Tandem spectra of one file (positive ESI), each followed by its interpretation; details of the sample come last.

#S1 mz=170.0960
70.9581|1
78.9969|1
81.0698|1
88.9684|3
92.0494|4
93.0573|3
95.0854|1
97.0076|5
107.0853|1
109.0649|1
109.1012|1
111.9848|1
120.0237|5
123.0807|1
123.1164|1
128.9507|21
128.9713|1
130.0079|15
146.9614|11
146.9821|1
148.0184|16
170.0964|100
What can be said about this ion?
Ion formula probably C12H12N+. tR 4.2 min.

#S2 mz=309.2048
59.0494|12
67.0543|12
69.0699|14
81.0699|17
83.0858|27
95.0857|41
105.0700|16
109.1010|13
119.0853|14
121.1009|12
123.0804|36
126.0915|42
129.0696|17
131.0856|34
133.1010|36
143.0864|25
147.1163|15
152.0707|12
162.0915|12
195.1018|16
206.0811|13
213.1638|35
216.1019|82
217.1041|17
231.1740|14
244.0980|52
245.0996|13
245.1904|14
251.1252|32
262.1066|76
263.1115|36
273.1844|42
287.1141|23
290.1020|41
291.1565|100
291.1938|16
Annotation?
Ion formula probably C18H29O4+. tR 4.4 min.

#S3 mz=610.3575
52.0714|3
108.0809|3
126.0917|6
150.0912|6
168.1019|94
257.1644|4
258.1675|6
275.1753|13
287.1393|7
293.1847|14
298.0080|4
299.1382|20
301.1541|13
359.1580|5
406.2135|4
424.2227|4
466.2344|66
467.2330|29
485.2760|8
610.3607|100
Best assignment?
Ion formula probably C33H48N5O6+. This scan alone may not settle the call. tR 4.3 min.
Fragment ions: 126.0917 = C7H12NO+ | 150.0912 = C9H12NO+ | 168.1019 = C9H14NO2+ | 257.1644 = C16H21N2O+ | 275.1753 = C16H23N2O2+ | 287.1393 = C16H19N2O3+ | 293.1847 = C14H23N5O2+• | 299.1382 = C17H19N2O3+ | 301.1541 = C17H21N2O3+ | 424.2227 = C24H30N3O4+ (loss of C9H18N2O2) | 466.2344 = C26H32N3O5+ (loss of C7H16N2O) | 467.2330 = C30H31N2O3+ (loss of C3H17N3O3) | 485.2760 = C26H37N4O5+ (loss of C7H11NO) | 610.3607 = C33H48N5O6+ precursor

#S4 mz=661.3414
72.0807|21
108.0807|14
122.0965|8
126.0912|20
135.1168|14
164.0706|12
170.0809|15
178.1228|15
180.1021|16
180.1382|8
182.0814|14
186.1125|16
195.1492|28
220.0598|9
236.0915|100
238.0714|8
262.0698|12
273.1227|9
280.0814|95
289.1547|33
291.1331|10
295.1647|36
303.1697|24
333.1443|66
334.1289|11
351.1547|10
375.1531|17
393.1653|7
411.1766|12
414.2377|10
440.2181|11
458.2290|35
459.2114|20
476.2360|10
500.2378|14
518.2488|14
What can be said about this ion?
Ion formula probably C33H49N4O10+. Another ion of the same compound would help confirm this. tR 4.4 min.
Fragment ions: 72.0807 = C4H10N+ | 108.0807 = C7H10N+ | 122.0965 = C8H12N+ | 126.0912 = C7H12NO+ | 135.1168 = C10H15+ | 164.0706 = C9H10NO2+ | 170.0809 = C8H12NO3+ | 178.1228 = C11H16NO+ | 180.1021 = C10H14NO2+ | 180.1382 = C11H18NO+ | 182.0814 = C9H12NO3+ | 186.1125 = C9H16NO3+ | 195.1492 = C11H19N2O+ | 220.0598 = C11H10NO4+ | 236.0915 = C12H14NO4+ | 238.0714 = C11H12NO5+ | 262.0698 = C11H10N4O4+• | 273.1227 = C15H17N2O3+ | 280.0814 = C13H14NO6+ | 289.1547 = C16H21N2O3+ | 291.1331 = C15H19N2O4+ | 295.1647 = C15H23N2O4+ | 303.1697 = C17H23N2O3+ | 333.1443 = C17H21N2O5+ | 334.1289 = C17H20NO6+ | 351.1547 = C17H23N2O6+ | 375.1531 = C16H25NO9+• | 393.1653 = C19H25N2O7+ | 411.1766 = C19H27N2O8+ | 414.2377 = C23H32N3O4+ | 440.2181 = C24H30N3O5+ | 458.2290 = C24H32N3O6+ | 459.2114 = C24H31N2O7+ | 500.2378 = C26H34N3O7+ (loss of C7H15NO3) | 518.2488 = C26H36N3O8+ (loss of C7H13NO2)

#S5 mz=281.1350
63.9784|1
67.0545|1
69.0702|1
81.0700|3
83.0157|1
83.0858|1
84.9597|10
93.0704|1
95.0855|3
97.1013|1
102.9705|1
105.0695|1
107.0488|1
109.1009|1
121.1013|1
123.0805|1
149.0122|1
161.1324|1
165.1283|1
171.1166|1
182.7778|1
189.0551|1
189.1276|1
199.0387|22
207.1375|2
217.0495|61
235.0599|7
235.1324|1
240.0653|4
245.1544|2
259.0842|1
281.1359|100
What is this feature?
Ion formula probably C13H22NaO5+. Another ion of the same compound would help confirm this. tR 4.3 min.

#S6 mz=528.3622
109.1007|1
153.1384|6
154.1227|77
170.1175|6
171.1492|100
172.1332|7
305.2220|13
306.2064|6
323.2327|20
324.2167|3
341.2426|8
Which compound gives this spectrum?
Small ions: 172.1332 C9H18NO2+, 171.1492 C9H19N2O+, 170.1175 C9H16NO2+, 154.1227 C9H16NO+, 153.1384 C9H17N2+. Ranked ion formulas (unconfirmed): C27H50N3O7+, score 0.30. tR 4.4 min.

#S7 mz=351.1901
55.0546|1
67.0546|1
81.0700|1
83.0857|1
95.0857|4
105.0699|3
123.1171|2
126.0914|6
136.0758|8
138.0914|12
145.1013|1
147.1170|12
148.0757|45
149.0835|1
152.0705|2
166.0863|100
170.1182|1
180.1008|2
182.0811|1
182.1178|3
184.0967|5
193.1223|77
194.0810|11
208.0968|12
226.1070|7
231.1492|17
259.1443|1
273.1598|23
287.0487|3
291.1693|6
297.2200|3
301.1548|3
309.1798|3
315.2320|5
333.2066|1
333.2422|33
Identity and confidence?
Ion formula probably C18H27N2O5+. tR 4.3 min.
Fragment ions: 126.0914 = C7H12NO+ | 136.0758 = C8H10NO+ | 138.0914 = C8H12NO+ | 147.1170 = C11H15+ | 148.0757 = C9H10NO+ | 166.0863 = C9H12NO2+ (loss of C9H15NO3) | 184.0967 = C9H14NO3+ (loss of C9H13NO2) | 193.1223 = C12H17O2+ (loss of C6H10N2O3) | 194.0810 = C10H12NO3+ (loss of C8H15NO2) | 208.0968 = C11H14NO3+ (loss of C7H13NO2) | 226.1070 = C11H16NO4+ (loss of C7H11NO) | 231.1492 = C14H19N2O+ (loss of C4H8O4) | 273.1598 = C16H21N2O2+ (loss of C2H6O3) | 291.1693 = C16H23N2O3+ (loss of C2H4O2)

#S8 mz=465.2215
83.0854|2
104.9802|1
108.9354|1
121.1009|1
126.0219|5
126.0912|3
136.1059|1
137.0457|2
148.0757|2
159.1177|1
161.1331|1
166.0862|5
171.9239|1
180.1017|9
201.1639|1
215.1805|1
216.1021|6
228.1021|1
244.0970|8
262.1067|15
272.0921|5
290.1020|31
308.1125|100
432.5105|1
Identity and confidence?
Ranked ion formulas (unconfirmed): C23H33N2O8+, score 0.46. tR 4.4 min.

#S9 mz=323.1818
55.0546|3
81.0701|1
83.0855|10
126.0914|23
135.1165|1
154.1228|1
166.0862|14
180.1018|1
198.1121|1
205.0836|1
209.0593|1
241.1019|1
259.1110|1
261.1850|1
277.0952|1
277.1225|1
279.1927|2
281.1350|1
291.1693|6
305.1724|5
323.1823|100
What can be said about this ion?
Ion formula probably C16H28NaO5+. Another ion of the same compound would help confirm this. tR 4.4 min.

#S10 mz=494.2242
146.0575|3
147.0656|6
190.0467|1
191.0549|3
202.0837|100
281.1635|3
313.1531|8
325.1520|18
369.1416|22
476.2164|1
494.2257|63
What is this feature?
Small ions: 147.0656 C6H11O4+. tR 4.2 min.

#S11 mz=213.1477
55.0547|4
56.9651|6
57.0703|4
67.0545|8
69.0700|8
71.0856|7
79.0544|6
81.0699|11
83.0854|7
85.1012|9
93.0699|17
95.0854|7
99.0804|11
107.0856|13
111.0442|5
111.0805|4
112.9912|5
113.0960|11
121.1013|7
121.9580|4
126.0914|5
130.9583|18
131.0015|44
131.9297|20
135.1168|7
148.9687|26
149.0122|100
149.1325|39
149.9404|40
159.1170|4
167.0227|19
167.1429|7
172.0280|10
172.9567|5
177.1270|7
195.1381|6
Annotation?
Composition C12H21O3+; not identified further. This scan alone may not settle the call. Much of the strong signal is not assigned to this ion. tR 4.4 min.

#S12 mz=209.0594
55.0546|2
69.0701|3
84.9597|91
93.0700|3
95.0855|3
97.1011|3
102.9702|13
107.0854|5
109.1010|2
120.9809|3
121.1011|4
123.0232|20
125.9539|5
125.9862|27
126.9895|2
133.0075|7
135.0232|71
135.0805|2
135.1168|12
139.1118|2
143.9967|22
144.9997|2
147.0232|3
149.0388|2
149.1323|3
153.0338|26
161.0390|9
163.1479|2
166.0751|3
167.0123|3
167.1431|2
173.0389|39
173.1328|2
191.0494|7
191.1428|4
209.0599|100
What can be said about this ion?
Likely calcium adduct ion: CaC8H13N2O2+. This scan alone may not settle the call. tR 4.4 min.

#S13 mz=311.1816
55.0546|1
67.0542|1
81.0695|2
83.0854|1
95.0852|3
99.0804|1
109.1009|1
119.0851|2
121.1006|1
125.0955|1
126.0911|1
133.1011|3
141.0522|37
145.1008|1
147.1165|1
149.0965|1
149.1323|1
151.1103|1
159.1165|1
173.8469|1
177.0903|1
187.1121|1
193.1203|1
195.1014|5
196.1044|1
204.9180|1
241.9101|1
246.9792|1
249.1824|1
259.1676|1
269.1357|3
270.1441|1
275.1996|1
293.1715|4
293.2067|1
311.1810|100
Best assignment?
Ion C15H28NaO5+, likely [M+Na]+ of C15H28O5; structure open. tR 4.3 min.
Fragment ions: 81.0695 = C6H9+ | 95.0852 = C7H11+ | 119.0851 = C9H11+ (loss of C6H17NaO5) | 133.1011 = C10H13+ (loss of C5H15NaO5) | 141.0522 = C5H10NaO3+ (loss of C10H18O2) | 269.1357 = C12H22NaO5+ (loss of C3H6) | 293.1715 = C15H26NaO4+ (loss of H2O) | 311.1810 = C15H28NaO5+ precursor

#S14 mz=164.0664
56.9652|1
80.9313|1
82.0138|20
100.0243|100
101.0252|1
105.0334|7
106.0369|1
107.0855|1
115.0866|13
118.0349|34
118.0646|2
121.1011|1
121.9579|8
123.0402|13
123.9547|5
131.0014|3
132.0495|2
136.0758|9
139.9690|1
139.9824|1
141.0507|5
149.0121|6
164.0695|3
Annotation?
Unknown. tR 4.3 min.

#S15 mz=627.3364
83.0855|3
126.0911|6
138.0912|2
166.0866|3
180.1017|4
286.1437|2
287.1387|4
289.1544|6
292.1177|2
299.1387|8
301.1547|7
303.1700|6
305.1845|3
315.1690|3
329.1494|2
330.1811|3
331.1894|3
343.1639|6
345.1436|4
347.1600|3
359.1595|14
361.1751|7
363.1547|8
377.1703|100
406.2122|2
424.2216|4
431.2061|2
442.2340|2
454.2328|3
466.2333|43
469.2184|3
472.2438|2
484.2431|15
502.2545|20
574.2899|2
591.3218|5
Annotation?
Ion formula probably C33H47N4O8+. tR 4.3 min.
Fragment ions: 126.0911 = C7H12NO+ | 180.1017 = C10H14NO2+ | 289.1544 = C16H21N2O3+ | 299.1387 = C17H19N2O3+ | 301.1547 = C17H21N2O3+ | 303.1700 = C17H23N2O3+ | 359.1595 = C19H23N2O5+ | 361.1751 = C19H25N2O5+ | 363.1547 = C18H23N2O6+ | 377.1703 = C19H25N2O6+ | 424.2216 = C24H30N3O4+ | 466.2333 = C26H32N3O5+ (loss of C7H15NO3) | 484.2431 = C26H34N3O6+ (loss of C7H13NO2) | 502.2545 = C26H36N3O7+ (loss of C7H11NO)

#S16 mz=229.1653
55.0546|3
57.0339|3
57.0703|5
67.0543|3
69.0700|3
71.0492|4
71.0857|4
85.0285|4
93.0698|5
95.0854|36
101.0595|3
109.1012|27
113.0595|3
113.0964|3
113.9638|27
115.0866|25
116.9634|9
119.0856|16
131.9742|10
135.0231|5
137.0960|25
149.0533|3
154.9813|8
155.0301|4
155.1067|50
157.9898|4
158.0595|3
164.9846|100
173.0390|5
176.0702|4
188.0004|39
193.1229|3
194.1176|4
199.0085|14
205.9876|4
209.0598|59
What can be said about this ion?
Composition C10H21N4O2+; not identified further. This scan alone may not settle the call. Much of the strong signal is not assigned to this ion. tR 4.3 min.

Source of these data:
Organism: Felis chaus
Acquired on: Q Exactive
Method: LC-MS/MS, Q Exactive, DDA
Material: feces
Extract: 50% methanol
Dataset: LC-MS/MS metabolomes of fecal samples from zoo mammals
